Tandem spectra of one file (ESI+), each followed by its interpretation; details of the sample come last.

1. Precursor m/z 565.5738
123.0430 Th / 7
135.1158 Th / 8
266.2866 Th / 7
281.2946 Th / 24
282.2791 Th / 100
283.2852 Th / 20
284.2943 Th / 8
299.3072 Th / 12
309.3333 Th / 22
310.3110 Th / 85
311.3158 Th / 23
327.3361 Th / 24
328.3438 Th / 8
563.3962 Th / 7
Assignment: [M+H]+ of C36H72N2O2; probably N-[2-(hexadecanoylamino)ethyl]octadecanamide, CCCCCCCCCCCCCCCCCC(=O)NCCNC(=O)CCCCCCCCCCCCCCC or a near isomer. tR 580 s.
Peak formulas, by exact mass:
327.3361 C20H43N2O+
310.3110 C20H40NO+
284.2943 C18H38NO+
282.2791 C18H36NO+
281.2946 C18H37N2+
135.1158 C10H15+
123.0430 C7H7O2+
Candidates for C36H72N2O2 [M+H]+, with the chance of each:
N-[2-(hexadecanoylamino)ethyl]octadecanamide, CCCCCCCCCCCCCCCCCC(=O)NCCNC(=O)CCCCCCCCCCCCCCC (0.71)
none of these (0.29)

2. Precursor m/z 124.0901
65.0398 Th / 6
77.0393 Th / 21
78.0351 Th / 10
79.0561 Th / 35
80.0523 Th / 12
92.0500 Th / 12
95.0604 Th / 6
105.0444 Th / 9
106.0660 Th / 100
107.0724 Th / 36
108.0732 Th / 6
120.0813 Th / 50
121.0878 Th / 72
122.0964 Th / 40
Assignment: Unknown. tR 727 s.

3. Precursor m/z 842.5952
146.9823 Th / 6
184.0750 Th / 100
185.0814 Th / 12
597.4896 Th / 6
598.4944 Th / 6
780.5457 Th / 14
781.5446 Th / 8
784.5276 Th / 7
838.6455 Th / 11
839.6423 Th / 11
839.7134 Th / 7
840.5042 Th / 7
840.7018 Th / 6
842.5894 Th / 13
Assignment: A weak lead: PC 38:4;O2, C46H84NO10P, [M+H]+. tR 605 s.
Peak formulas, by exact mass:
842.5894 C46H85NO10P+ precursor
598.4944 C35H69NO4P+
597.4896 C39H65O4+
185.0814 C9H13O4+
184.0750 C12H10NO+

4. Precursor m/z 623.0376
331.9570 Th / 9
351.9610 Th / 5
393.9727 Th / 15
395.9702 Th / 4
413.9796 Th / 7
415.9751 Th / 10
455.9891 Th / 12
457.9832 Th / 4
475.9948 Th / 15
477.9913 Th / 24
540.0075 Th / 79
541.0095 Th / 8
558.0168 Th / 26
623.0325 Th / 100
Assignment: Likely inorganic or metal-containing ion. This scan alone may not settle the call. tR 747 s.

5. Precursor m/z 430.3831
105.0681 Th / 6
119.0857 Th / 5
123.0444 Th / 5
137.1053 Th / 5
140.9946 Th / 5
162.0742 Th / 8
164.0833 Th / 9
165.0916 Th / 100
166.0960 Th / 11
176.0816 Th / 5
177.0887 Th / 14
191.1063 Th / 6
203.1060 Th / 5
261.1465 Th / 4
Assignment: Fragments with one fitting formula: 165.0916 C10H13O2+, 119.0857 C9H11+. tR 638 s.

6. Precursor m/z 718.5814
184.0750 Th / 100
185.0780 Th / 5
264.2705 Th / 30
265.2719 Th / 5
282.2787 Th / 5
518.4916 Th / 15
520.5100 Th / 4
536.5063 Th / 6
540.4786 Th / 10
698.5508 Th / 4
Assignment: Probably PC O-32:1, C40H80NO7P, as [M+H]+. tR 579 s.
Peak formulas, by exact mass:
520.5100 C34H66NO2+
518.4916 C34H64NO2+
282.2787 C18H36NO+
184.0750 C12H10NO+

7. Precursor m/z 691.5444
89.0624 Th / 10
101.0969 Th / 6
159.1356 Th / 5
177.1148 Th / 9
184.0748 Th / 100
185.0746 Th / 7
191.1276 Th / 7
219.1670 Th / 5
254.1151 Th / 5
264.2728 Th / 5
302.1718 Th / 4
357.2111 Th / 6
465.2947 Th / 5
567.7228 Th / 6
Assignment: Probably SM 32:1;O3, C37H75N2O7P, as [M+H]+. tR 533 s.
Peak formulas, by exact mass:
465.2947 C23H46O7P+
302.1718 C11H29NO6P+
254.1151 C9H21NO5P+
191.1276 C9H19O4+
184.0748 C12H10NO+
101.0969 C6H13O+

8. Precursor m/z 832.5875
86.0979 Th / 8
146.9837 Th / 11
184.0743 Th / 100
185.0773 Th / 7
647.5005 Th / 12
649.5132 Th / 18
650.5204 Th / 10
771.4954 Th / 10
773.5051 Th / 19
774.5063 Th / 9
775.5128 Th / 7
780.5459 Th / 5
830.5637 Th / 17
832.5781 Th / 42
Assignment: Tentative composition C46H84NNaO8P+. tR 612 s.

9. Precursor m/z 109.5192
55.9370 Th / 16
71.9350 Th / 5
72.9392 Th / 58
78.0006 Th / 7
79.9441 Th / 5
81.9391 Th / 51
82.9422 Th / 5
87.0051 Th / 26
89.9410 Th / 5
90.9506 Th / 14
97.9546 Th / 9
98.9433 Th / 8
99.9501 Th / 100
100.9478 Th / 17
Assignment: Likely inorganic or metal-containing ion. tR 742 s.

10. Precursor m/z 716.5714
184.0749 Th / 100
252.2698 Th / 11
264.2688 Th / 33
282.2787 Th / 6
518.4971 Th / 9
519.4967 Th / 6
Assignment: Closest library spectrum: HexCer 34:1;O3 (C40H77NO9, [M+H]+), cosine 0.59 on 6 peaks; too weak to name it. tR 581 s.

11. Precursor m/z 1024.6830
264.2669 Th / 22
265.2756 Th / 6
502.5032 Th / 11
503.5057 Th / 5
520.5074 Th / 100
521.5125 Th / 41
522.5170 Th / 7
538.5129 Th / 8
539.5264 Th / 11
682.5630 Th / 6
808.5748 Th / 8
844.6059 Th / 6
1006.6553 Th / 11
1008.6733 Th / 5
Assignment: The ion is C52H98NO18+. This scan alone may not settle the call. Much of the strong signal is not assigned to this ion. tR 554 s.

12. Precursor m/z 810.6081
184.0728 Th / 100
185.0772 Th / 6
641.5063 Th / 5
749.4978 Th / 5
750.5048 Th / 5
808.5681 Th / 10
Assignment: Ion C46H85NO8P+, likely [M+H]+ of C46H84NO8P; structure open. Likely class: Glycerophospholipids. This scan alone may not settle the call. tR 687 s.
Peak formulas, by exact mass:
184.0728 C5H15NO4P+

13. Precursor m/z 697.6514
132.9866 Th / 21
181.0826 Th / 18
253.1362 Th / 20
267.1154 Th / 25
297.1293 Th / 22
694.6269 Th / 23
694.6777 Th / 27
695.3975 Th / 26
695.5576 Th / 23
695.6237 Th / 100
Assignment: Likely inorganic or metal-containing ion. This scan alone may not settle the call. tR 682 s.

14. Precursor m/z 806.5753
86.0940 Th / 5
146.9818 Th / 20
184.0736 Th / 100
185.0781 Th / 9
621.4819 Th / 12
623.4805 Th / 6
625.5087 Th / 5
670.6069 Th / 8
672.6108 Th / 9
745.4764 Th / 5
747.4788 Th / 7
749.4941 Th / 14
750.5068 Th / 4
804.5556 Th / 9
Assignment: Ion C46H81NO8P+, likely [M+H]+ of C46H80NO8P; structure open. Likely class: Glycerophospholipids. tR 700 s.
Peak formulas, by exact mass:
750.5068 C42H73NO8P+
749.4941 C42H72NO8P+•
621.4819 C34H70O7P+
184.0736 C5H15NO4P+

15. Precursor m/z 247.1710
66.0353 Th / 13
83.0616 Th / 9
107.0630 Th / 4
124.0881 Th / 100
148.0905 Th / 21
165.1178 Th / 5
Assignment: Tentative composition C16H23O2+. tR 596 s.

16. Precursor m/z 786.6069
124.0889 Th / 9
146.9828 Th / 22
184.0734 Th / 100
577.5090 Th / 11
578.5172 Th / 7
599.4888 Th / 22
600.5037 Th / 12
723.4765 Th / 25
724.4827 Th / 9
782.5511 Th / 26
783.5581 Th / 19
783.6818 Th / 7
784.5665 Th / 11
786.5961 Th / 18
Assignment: The ion is C44H85NO8P+. tR 688 s.

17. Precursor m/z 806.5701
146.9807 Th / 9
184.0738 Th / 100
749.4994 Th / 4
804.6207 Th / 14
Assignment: Ion C46H81NO8P+, likely [M+H]+ of C46H80NO8P; structure open. Likely class: Glycerophospholipids. tR 664 s.
Peak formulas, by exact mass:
184.0738 C5H15NO4P+

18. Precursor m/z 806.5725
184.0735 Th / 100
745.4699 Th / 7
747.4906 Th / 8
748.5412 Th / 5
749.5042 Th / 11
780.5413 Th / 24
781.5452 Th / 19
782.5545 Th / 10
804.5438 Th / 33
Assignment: A weak lead: PC 38:6, C46H80NO8P, [M+H]+. tR 728 s.
Peak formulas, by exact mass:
184.0735 C5H15NO4P+

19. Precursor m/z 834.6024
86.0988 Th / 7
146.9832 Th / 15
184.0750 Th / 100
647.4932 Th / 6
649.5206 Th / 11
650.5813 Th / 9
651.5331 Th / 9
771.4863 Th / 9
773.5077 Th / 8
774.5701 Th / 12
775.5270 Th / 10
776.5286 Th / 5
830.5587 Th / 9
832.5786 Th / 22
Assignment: A weak lead: PC 40:6, C48H84NO8P, [M+H]+. This scan alone may not settle the call. tR 542 s.
Peak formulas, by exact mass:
775.5270 C45H76O8P+
649.5206 C43H69O4+
184.0750 C12H10NO+
146.9832 C4H4O4P+

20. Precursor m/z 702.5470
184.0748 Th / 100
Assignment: Candidate ion formulas, none certain: C41H72N3O6+, score 0.14. tR 529 s.

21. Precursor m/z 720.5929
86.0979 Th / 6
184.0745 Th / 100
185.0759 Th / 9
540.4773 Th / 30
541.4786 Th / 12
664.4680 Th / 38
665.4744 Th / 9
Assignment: Probably PC O-32:0, C40H82NO7P, as [M+H]+. tR 562 s.
Peak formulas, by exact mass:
184.0745 C12H10NO+

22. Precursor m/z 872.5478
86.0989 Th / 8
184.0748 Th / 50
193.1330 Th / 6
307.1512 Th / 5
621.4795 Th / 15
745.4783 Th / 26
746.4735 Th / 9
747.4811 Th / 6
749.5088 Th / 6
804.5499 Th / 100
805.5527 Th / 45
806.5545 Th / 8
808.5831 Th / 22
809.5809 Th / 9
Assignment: Tentative composition C47H80NNaO10P+. This ion alone may not settle the call. tR 568 s.
Peak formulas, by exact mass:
307.1512 C15H24NaO5+
184.0748 C12H10NO+

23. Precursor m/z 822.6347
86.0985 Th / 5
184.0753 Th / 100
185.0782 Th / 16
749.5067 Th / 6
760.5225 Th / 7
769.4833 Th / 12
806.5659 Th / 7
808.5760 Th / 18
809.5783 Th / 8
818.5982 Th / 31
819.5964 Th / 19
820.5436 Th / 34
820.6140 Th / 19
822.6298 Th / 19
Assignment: Tentative composition C48H87NO7P+. The selected precursor is its M+2 isotope peak. tR 548 s.

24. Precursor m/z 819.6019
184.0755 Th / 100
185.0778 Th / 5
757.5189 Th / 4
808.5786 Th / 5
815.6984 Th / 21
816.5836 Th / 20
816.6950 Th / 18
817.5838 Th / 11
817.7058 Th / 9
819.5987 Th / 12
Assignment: A weak lead: PC 36:2;O2, C44H84NO10P, [M+H]+. The selected precursor is its M+1 isotope peak. tR 558 s.

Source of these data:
Sample origin: Homo sapiens
Acquired on: maXis
Clinical group: inflammatory bowel disease
Material: blood serum
Dataset: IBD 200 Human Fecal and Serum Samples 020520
Tags: human, fecal, IBD
